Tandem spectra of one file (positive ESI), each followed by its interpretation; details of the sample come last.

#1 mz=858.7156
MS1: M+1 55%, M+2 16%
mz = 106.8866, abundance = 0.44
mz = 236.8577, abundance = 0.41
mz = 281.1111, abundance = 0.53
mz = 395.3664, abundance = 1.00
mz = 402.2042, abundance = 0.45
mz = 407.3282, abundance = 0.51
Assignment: [M+NH4]+ of C53H92O7; a weak lead is CCCCCCCCCCCCCCCCCC(=O)OCC1OC(OC2CCC3(C)C(=CCC4C3CCC3(C)C(C(C)C=CC(CC)C(C)C)CCC43)C2)C(O)C(O)C1O or something close to it. Eluted at 24.2 min. Collision energy 25.

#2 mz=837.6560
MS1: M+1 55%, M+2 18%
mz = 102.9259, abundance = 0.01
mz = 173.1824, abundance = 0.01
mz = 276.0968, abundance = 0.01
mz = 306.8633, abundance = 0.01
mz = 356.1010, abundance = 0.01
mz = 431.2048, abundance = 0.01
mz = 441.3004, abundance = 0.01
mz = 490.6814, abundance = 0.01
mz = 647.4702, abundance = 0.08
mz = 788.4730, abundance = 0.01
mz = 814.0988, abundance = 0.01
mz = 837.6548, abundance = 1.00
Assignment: Best ion formula, uncertain: C51H90NaO7+. Another ion of the same compound would help confirm this. Eluted at 23.6 min. Collision energy 25.

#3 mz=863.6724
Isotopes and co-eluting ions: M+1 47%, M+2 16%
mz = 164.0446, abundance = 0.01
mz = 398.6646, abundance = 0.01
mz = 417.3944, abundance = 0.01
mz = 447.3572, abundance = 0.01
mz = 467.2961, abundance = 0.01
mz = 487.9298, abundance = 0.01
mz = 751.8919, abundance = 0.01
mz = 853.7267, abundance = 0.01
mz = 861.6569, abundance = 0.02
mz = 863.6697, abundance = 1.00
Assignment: The ion is C53H92NaO7+. Another ion of the same compound would help confirm this. Eluted at 23.7 min. Collision energy 25.

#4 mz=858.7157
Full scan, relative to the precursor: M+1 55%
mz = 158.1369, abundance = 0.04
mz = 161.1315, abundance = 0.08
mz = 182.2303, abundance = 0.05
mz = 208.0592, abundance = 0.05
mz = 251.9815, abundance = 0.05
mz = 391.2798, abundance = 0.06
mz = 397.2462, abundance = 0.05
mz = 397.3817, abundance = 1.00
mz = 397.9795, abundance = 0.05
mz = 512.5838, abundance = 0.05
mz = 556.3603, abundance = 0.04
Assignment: [M+NH4]+ of C53H92O7; a weak lead is Sitoindoside II, CCCCCCCCC=CCCCCCCCC(=O)OCC1OC(OC2CCC3(C)C(=CCC4C3CCC3(C)C(C(C)CCC(CC)C(C)C)CCC43)C2)C(O)C(O)C1O or something close to it. Likely class: Steroids and steroid derivatives. Eluted at 23.8 min. Collision energy 25.
Candidates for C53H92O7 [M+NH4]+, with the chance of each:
Sitoindoside II, CCCCCCCCC=CCCCCCCCC(=O)OCC1OC(OC2CCC3(C)C(=CCC4C3CCC3(C)C(C(C)CCC(CC)C(C)C)CCC43)C2)C(O)C(O)C1O, p=0.57
CCCCCCCCCC=CCCCCCCCC(=O)OCC1OC(OC2CCC3(C)C(=CCC4C3CCC3(C)C(C(C)CCC(C)C(C)C)CCC43)C2)C(O)C(O)C1O, p=0.06
not listed, p=0.37
Peak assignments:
161.1315 C12H17+
208.0592 C10H10NO4+
397.3817 C29H49+

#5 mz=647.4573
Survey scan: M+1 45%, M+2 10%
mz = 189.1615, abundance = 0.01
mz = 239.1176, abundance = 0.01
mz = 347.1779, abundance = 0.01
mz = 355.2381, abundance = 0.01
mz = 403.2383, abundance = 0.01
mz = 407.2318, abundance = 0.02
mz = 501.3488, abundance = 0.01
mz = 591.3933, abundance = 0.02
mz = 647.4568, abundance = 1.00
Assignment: Ion C42H64O3P+, likely [M+H]+ of C42H63O3P; structure open. Likely class: Benzene and substituted derivatives. A better scan would help confirm this. Eluted at 24.1 min. Collision energy 25.
Peak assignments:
347.1779 C27H23+
355.2381 C20H36O3P+
403.2383 C24H36O3P+
591.3933 C38H56O3P+ loss of C4H8
647.4568 C42H64O3P+ (precursor)

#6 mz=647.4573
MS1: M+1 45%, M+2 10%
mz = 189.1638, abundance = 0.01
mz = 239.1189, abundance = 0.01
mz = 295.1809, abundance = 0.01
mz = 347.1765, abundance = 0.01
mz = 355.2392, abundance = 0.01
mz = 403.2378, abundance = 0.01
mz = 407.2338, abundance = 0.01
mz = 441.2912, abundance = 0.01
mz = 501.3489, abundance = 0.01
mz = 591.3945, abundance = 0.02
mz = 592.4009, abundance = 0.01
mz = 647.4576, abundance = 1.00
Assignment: Ion C42H64O3P+, likely [M+H]+ of C42H63O3P; structure open. Likely class: Benzene and substituted derivatives. Eluted at 23.7 min. Collision energy 25.
Peak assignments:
189.1638 C14H21+
355.2392 C27H31+
403.2378 C24H36O3P+
591.3945 C38H56O3P+ loss of C4H8
592.4009 C38H57O3P+•
647.4576 C42H64O3P+ (precursor)

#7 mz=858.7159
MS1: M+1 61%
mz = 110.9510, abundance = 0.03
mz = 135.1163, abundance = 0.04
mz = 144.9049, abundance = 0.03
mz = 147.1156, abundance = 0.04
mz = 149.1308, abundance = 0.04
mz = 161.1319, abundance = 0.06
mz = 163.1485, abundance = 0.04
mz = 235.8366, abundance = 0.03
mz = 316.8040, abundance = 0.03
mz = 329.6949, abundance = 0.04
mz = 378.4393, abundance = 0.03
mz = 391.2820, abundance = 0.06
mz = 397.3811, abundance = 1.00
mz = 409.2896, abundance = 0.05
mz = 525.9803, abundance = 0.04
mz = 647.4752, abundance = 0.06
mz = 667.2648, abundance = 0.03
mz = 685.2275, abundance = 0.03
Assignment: [M+NH4]+ of C53H92O7; a weak lead is Sitoindoside II, CCCCCCCCC=CCCCCCCCC(=O)OCC1OC(OC2CCC3(C)C(=CCC4C3CCC3(C)C(C(C)CCC(CC)C(C)C)CCC43)C2)C(O)C(O)C1O or something close to it. A better scan would help confirm this. Eluted at 23.8 min. Collision energy 25.
Candidates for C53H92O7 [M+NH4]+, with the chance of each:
Sitoindoside II, CCCCCCCCC=CCCCCCCCC(=O)OCC1OC(OC2CCC3(C)C(=CCC4C3CCC3(C)C(C(C)CCC(CC)C(C)C)CCC43)C2)C(O)C(O)C1O, p=0.53
CCCCCCCCCC=CCCCCCCCC(=O)OCC1OC(OC2CCC3(C)C(=CCC4C3CCC3(C)C(C(C)CCC(C)C(C)C)CCC43)C2)C(O)C(O)C1O, p=0.05
not listed, p=0.42
Peak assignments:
147.1156 C11H15+
149.1308 C11H17+
161.1319 C12H17+
391.2820 C24H39O4+
397.3811 C29H49+

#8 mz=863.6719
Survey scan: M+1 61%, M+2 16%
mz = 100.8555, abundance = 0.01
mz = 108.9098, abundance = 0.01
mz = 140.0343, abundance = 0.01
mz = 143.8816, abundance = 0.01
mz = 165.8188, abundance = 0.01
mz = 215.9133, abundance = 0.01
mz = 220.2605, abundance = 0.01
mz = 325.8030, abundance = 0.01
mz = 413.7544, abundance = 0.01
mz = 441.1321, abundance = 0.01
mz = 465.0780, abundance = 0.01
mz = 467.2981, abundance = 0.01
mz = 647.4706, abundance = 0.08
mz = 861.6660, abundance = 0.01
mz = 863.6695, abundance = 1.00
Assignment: The ion is C53H92NaO7+. Another ion of the same compound would help confirm this. Eluted at 23.8 min. Collision energy 25.

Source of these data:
Organism or sample type: Hevea spruceana
Instrument: Thermo LTQ XL
Study design: Latex lipidomes of six Hevea species and varieties were compared to find lipid differences that may underlie latex properties. H. brasiliensis was compared with related Hevea species, using three biological replicates per sample.
Material: latex
Method: positive mode, reversed phase C18
Sample: sample source: Latex; chromatography: Reversed phase; CERI L-column3 C18 Metal-Free column (100 x 2mm, 2µm); species: H. spruceana
Study: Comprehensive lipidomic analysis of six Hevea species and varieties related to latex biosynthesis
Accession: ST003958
